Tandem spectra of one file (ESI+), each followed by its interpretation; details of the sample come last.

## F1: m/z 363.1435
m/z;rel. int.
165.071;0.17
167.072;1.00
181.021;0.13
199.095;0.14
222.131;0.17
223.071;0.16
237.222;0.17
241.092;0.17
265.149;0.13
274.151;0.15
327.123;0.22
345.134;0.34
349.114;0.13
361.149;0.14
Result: Losses from the precursor: H2O to 345.134, 2 H2O to 327.123. Best ion formula, uncertain: C19H23O7+. Much of the strong signal is not assigned to this ion. RT = 137 s

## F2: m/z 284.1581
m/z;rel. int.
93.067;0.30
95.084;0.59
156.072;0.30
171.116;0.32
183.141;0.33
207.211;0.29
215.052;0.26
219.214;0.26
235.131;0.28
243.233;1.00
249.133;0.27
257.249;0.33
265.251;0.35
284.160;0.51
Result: No formula scored well. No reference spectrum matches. RT = 125 s

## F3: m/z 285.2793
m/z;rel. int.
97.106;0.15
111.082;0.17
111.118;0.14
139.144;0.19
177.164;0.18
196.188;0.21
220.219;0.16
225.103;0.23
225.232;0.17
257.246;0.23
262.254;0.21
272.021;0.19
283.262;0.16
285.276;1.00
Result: Peaks explained: 257.246 C16H33O2+, 111.118 C8H15+. Best ion formula, uncertain: C18H37O2+. RT = 76 s

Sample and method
Sample origin: Homo sapiens
Instrument: maXis
Preparation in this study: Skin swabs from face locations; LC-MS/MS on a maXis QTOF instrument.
Treatment: Colgate facial cleanser
Time: day 1, 8 hours after first use
Material: facial skin swab
Project: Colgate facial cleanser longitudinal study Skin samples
Keywords: Facial cleanser, skin, temporal
Repository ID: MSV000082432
